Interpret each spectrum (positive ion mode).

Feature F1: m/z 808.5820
70-100% | 808.583 [C44H84NNaO8P+ (precursor)]
10-30% | 146.982 [C2H5NaO4P+] 749.509 [C41H75NaO8P+ loss of C3H9N]
0-10% | 86.096 [C5H12N+] 95.086 [C7H11+] 603.534 625.517
What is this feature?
C44H84NNaO8P+; most likely C44H84NO8P as [M+Na]+. No structure assigned. Class: Glycerophospholipids. Estimated probability 0.72.

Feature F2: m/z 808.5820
70-100% | 808.582 [C44H84NNaO8P+ (precursor)]
10-30% | 146.982 [C2H5NaO4P+] 625.516 749.509 [C41H75NaO8P+ loss of C3H9N]
Identity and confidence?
Likely the lipid PC 36:2 (C44H84NO8P, [M+Na]+). Estimated probability 0.82.

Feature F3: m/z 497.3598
70-100% | 497.359 [C30H50NaO4+ (precursor)]
10-30% | 89.060 465.334 [C29H46NaO3+ loss of CH4O] 479.345
Identity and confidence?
Tentative composition C30H50NaO4+. A better scan would help confirm this. Estimated probability 0.87.

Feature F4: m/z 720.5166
70-100% | 202.078
10-30% | 203.081 580.397 [C29H59NO8P+ loss of C9H16O] 720.517 [C38H75NO9P+ (precursor)]
0-10% | 439.357 440.359 581.400 602.379
Best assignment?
A weak lead: PC 30:1;O, C38H75NO9P, [M]+. A better scan would help confirm this. Estimated probability 0.80.

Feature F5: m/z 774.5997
70-100% | 605.550 [C39H73O4+ loss of C4H12NO4P]
30-70% | 633.611 774.602 [C43H85NO8P+ (precursor)]
10-30% | 170.058 [C4H13NO4P+] 632.635 [C42H82NO2+ loss of CH3O6P]
Best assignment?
Tentatively CCCCCCC=CCCCCCCCCCCCC(=O)OC(COC(=O)CCCCCCCCCCCCCCC)COP(=O)(O)OCCN(C)C or a related isomer (C43H84NO8P, [M+H]+). Class: Glycerophospholipids. Estimated probability 0.52.

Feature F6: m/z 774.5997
70-100% | 605.550 [C39H73O4+ loss of C4H12NO4P] 774.604 [C43H85NO8P+ (precursor)]
30-70% | 633.619 [C42H81O3+ loss of CH4NO5P]
10-30% | 170.058 [C4H13NO4P+]
Which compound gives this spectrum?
Tentatively CCCCCCC=CCCCCCCCCCCCC(=O)OC(COC(=O)CCCCCCCCCCCCCCC)COP(=O)(O)OCCN(C)C or a related isomer (C43H84NO8P, [M+H]+). Class: Glycerophospholipids. Estimated probability 0.52.

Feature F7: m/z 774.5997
70-100% | 605.550 [C39H73O4+ loss of C4H12NO4P] 633.622 774.605 [C43H85NO8P+ (precursor)]
10-30% | 632.634 [C42H82NO2+ loss of CH3O6P]
What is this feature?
Tentatively CCCCCCC=CCCCCCCCCCCCC(=O)OC(COC(=O)CCCCCCCCCCCCCCC)COP(=O)(O)OCCN(C)C or a related isomer (C43H84NO8P, [M+H]+). Class: Glycerophospholipids. Estimated probability 0.52.

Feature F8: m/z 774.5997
70-100% | 605.550 [C39H73O4+ loss of C4H12NO4P] 633.626 774.602 [C43H85NO8P+ (precursor)]
10-30% | 632.635 [C42H82NO2+ loss of CH3O6P]
Annotation?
Ion formula C43H85NO8P+; adduct and structure open. Class: Glycerophospholipids. Estimated probability 0.97.

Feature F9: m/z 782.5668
70-100% | 782.567 [C42H82NNaO8P+ (precursor)]
10-30% | 146.982 [C2H5NaO4P+] 723.493 [C39H73NaO8P+ loss of C3H9N]
0-10% | 86.096 [C5H12N+] 86.952 577.519 [C37H69O4+] 599.502 724.497
Annotation?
Tentative composition C42H82NNaO8P+. Class: Glycerophospholipids. Estimated probability 0.85.

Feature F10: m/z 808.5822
70-100% | 808.583 [C44H84NNaO8P+ (precursor)]
10-30% | 146.982 [C2H5NaO4P+] 749.509 [C41H75NaO8P+ loss of C3H9N]
0-10% | 86.096 [C5H12N+] 95.086 [C7H11+] 603.534 [C39H71O4+] 625.517 750.511
Which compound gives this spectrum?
C44H84NNaO8P+; most likely C44H84NO8P as [M+Na]+. No structure assigned. Class: Glycerophospholipids. Estimated probability 0.71.

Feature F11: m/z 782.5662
70-100% | 782.566 [C42H82NNaO8P+ (precursor)]
10-30% | 146.982 [C2H5NaO4P+] 723.493 [C39H73NaO8P+ loss of C3H9N]
0-10% | 86.096 [C5H12N+] 86.952 577.519 [C37H69O4+] 599.501 [C37H68NaO4+ loss of C5H14NO4P] 724.494 725.506
What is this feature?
Tentative composition C42H82NNaO8P+. Class: Glycerophospholipids. Estimated probability 0.85.

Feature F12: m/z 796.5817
70-100% | 782.566 [C42H82NNaO8P+ loss of CH2] 796.582 [C43H84NNaO8P+ (precursor)]
30-70% | 783.570
10-30% | 784.578
0-10% | 785.585
What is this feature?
Tentatively CCCCCCC=CCCCCCCCCCCCC(=O)OC(COC(=O)CCCCCCCCCCCCCCC)COP(=O)(O)OCCN(C)C or a related isomer (C43H84NO8P, [M+Na]+). Class: Glycerophospholipids. This ion alone may not settle the call. Estimated probability 0.51.

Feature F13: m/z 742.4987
70-100% | 742.500 [C38H74NNaO9P+ (precursor)]
10-30% | 559.433 [C33H60NaO5+ loss of C5H14NO4P] 683.425 [C35H65NaO9P+ loss of C3H9N]
0-10% | 86.096 [C5H12N+] 95.086 [C7H11+] 146.982 [C2H5NaO4P+] 560.436 684.430
Annotation?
C38H74NNaO9P+; most likely C38H74NO9P as [M+Na]+. No structure assigned. Class: Glycerophospholipids. Estimated probability 0.85.

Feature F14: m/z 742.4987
70-100% | 202.078
10-30% | 203.081 580.397 [C29H59NO8P+ loss of C9H15NaO] 720.517 742.499 [C38H74NNaO9P+ (precursor)]
0-10% | 439.357 440.359 581.400 602.379 721.520 722.524
Which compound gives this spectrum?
C38H74NNaO9P+; most likely C38H74NO9P as [M+Na]+. No structure assigned. Class: Glycerophospholipids. A better scan would help confirm this. Estimated probability 0.83.

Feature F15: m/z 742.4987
70-100% | 559.433 [C33H60NaO5+ loss of C5H14NO4P] 683.425 [C35H65NaO9P+ loss of C3H9N] 742.501 [C38H74NNaO9P+ (precursor)]
30-70% | 86.096 [C5H12N+]
What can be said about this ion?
C38H74NNaO9P+; most likely C38H74NO9P as [M+Na]+. No structure assigned. Class: Glycerophospholipids. Estimated probability 0.84.

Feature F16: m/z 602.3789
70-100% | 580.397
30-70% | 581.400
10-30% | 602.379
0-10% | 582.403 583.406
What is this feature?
Ion formula C29H58NNaO8P+; adduct and structure open. This ion alone may not settle the call. Some main peaks are unassigned, so the spectrum may be mixed.

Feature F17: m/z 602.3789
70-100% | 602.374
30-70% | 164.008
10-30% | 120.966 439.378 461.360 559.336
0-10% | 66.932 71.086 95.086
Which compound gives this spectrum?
Losses from the precursor: C2H8NO4P to 461.360. Fragments with one fitting formula: 95.086 C7H11+, 71.086 C5H11+. No formula scored well. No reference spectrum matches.

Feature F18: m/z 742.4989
70-100% | 742.498 [C38H74NNaO9P+ (precursor)]
30-70% | 683.425 [C35H65NaO9P+ loss of C3H9N]
10-30% | 559.433 [C33H60NaO5+ loss of C5H14NO4P]
0-10% | 86.096 [C5H12N+] 146.982 [C2H5NaO4P+] 684.428
What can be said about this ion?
C38H74NNaO9P+; most likely C38H74NO9P as [M+Na]+. No structure assigned. Class: Glycerophospholipids. Estimated probability 0.85.

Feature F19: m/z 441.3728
70-100% | 441.373 [C30H49O2+ (precursor)]
30-70% | 423.362 [C30H47O+ loss of H2O]
10-30% | 424.366
0-10% | 426.357 439.378
What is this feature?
Tentative composition C30H49O2+. Estimated probability 0.63.
Candidates for C30H48O2 [M+H]+, with the chance of each: Ganodermadiol, CC(=CCCC(C)C1CCC2(C)C3=CCC4C(C)(CCC(O)C4(C)C)C3=CCC12C)CO: 0.18; Karounidiol, CC1(CO)CCC2(C)CCC3(C)C4=CCC5C(C)(CCC(O)C5(C)C)C4=CCC3(C)C2C1: 0.13; none of these: 0.69

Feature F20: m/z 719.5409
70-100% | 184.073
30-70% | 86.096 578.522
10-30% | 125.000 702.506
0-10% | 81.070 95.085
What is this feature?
Ion formula C39H77NO8P+; adduct and structure open. Class: Glycerophospholipids. What was isolated is the M+1 isotope of that ion. Estimated probability 0.97.

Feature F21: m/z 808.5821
70-100% | 808.582 [C44H84NNaO8P+ (precursor)]
30-70% | 782.567 [C42H82NNaO8P+ loss of C2H2]
10-30% | 783.570 784.576
0-10% | 785.581
Annotation?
Likely the lipid PC 36:2 (C44H84NO8P, [M+Na]+). A better scan would help confirm this. Estimated probability 0.77.

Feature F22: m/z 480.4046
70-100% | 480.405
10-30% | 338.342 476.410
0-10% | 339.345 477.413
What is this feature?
Ion formula C29H54NO4+; adduct and structure open. A better scan would help confirm this.

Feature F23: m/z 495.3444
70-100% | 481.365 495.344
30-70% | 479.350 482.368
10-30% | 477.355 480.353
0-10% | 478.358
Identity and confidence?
Tentative composition C30H48NaO4+. A better scan would help confirm this. Some main peaks are unassigned, so the spectrum may be mixed.

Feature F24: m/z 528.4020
70-100% | 528.402 [C31H55NNaO4+ (precursor)]
0-10% | 440.374 [C26H50NO4+ loss of C5H5Na] 441.373 [C30H49O2+ loss of CH6NNaO2] 442.376
Identity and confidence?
Tentative composition C31H55NNaO4+. This ion alone may not settle the call. Estimated probability 0.86.

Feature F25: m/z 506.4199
70-100% | 506.420 [C31H56NO4+ (precursor)]
10-30% | 440.375 [C26H50NO4+ loss of C5H6] 441.374 [C30H49O2+ loss of CH7NO2] 479.351
0-10% | 442.376 480.353
Annotation?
Tentative composition C31H56NO4+. A better scan would help confirm this. Estimated probability 0.86.
